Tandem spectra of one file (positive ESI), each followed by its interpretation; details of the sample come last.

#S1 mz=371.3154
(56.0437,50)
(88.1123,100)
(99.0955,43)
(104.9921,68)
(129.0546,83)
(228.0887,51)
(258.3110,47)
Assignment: Ion formula C22H43O4+; adduct and structure open. A better scan would help confirm this. Much of the strong signal is not assigned to this ion. RT = 1578 s CE 30.

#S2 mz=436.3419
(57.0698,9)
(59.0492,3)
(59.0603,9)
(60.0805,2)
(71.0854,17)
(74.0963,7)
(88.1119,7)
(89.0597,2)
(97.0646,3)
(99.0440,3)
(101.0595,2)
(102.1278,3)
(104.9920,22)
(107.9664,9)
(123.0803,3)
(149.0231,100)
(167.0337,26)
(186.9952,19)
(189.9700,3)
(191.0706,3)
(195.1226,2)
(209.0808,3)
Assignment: Likely formula C26H42O4 ([M+NH4]+, ion C26H46NO4+). Class: Benzene and substituted derivatives. RT = 1579 s CE 30.
Structure candidates for C26H42O4 [M+NH4]+, most likely first: Dinonyl phthalate, CCCCCCCCCOC(=O)c1ccccc1C(=O)OCCCCCCCCC, p=0.11 | Octyl decyl phthalate, CCCCCCCCCCOC(=O)c1ccccc1C(=O)OCCCCCCCC, p=0.05 | 1-O-heptyl 2-O-undecyl benzene-1,2-dicarboxylate, CCCCCCCCCCCOC(=O)c1ccccc1C(=O)OCCCCCCC, p=0.04 | bis(2-ethylheptyl) benzene-1,2-dicarboxylate, CCCCCC(CC)COC(=O)c1ccccc1C(=O)OCC(CC)CCCCC, p=0.03 | none of these, p=0.77
Fragment ions: m/z 167.0337 C8H7O4+ | m/z 149.0231 C8H5O3+ | m/z 71.0854 C5H11+ | m/z 57.0698 C4H9+

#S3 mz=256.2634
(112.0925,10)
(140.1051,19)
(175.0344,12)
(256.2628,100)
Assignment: Best ion formula, uncertain: C16H34NO+. Possibly formed in the source. The spectrum may be mixed. RT = 1579 s CE 30.

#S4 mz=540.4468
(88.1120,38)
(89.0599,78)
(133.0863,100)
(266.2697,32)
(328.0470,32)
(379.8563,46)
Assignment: Best ion formula, uncertain: C28H62NO8+. RT = 1580 s CE 30.

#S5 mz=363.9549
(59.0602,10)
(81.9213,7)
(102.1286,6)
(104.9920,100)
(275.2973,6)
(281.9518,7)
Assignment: Likely salt cluster ion: C6H11NO8PNa3K+. The spectrum may be mixed. RT = 1580 s CE 30.

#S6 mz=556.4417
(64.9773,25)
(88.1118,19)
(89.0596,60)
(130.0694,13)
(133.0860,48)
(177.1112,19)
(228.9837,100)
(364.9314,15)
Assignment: Best ion formula, uncertain: C28H62NO9+. RT = 1580 s CE 30.

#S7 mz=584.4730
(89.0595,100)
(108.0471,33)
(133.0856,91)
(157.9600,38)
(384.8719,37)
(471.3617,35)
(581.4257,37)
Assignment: Best ion formula, uncertain: C30H66NO9+. RT = 1580 s CE 30.
Structure candidates for C30H62O9 [M+NH4]+, most likely first: CCCCCCCCCCCCCCOCCOCCOCCOCCOCCOCCOCCOCCO, p=0.43 | none of these, p=0.57
Fragment ions: m/z 133.0856 C6H13O3+ | m/z 89.0595 C4H9O2+

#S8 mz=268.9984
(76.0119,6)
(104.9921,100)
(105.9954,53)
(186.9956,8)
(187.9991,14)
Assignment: Likely salt cluster ion: C6H9O6Na4+. RT = 1581 s CE 30.

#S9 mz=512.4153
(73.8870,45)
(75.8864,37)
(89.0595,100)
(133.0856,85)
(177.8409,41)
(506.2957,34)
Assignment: Likely formula C26H54O8 ([M+NH4]+, ion C26H58NO8+). RT = 1581 s CE 30.
Structure candidates for C26H54O8 [M+NH4]+, most likely first: Dodecylheptaglycol, CCCCCCCCCCCCOCCOCCOCCOCCOCCOCCOCCO, p=0.37 | CCCCCCOCCOCCOCCOCCOCCOCCOCCOCCCCCC, p=0.07 | CCCCCCCOCCOCCOCCOCCOCCOCCOCCOCCCCC, p=0.05 | none of these, p=0.51
Fragment ions: m/z 133.0856 C6H13O3+ | m/z 89.0595 C4H9O2+

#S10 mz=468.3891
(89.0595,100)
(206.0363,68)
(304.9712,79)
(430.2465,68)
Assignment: Best ion formula, uncertain: C24H54NO7+. A better scan would help confirm this. RT = 1582 s CE 30.

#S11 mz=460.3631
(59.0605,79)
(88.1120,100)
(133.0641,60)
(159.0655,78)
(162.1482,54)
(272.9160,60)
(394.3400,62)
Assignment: Ion formula C25H50NO6+; adduct and structure open. A better scan would help confirm this. The spectrum may be mixed. RT = 1582 s CE 30.
Fragment ions: m/z 162.1482 C8H20NO2+ | m/z 159.0655 C7H11O4+ | m/z 133.0641 C9H9O+

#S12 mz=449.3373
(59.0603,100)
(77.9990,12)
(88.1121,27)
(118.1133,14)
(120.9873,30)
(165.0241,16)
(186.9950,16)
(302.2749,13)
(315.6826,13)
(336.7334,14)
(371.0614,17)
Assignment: Best ion formula, uncertain: C26H45N2O4+. A better scan would help confirm this. Much of the strong signal is not assigned to this ion. The spectrum may be mixed. RT = 1583 s CE 30.

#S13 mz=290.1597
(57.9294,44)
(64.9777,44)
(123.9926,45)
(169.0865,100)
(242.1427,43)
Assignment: Ion formula C13H24NO6+; adduct and structure open. A better scan would help confirm this. Much of the strong signal is not assigned to this ion. The spectrum may be mixed. RT = 1584 s CE 30.

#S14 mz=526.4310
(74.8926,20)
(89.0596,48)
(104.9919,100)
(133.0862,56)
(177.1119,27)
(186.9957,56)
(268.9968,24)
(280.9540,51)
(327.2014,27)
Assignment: Best ion formula, uncertain: C27H60NO8+. Much of the strong signal is not assigned to this ion. The spectrum may be mixed. RT = 1584 s CE 30.

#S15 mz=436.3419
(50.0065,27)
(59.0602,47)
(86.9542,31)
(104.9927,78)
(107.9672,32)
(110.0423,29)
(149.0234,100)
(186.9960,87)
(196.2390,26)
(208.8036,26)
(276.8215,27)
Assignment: [M+NH4]+ of C26H42O4; a weak lead is Diisononyl phthalate, CC(C)CCCCCCOC(=O)c1ccccc1C(=O)OCCCCCCC(C)C or something close to it. Much of the strong signal is not assigned to this ion. RT = 1584 s CE 30.

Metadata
MS platform: Thermo Orbitrap ID-X Tribrid
Method: positive mode lipidomics, C18
Run type: pooled QC
This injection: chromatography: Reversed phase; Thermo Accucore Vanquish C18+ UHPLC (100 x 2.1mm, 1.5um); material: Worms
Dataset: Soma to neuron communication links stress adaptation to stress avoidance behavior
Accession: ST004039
